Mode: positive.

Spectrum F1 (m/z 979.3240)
strong (>30%): 501.157
medium (5-30%): 502.161 501.237 649.205 [C20H41O23+] 471.152 [C21H27O12+] 185.080 297.096 424.140 755.103 377.324 [C21H45O5+] 499.199 505.971 295.078 [C12H16NaO7+] 236.079 319.062 [C10H16NaO10+] 871.075 469.130 292.951 397.158 574.225 631.114 483.110
-> Tentative composition C40H60NaO26+. Another ion of the same compound would help confirm this. (p = 0.62). tR 3.2 min.

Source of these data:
Instrument: maXis
Method: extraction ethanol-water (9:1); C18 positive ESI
Run type: blank
Data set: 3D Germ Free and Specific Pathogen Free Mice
Keywords: mouse
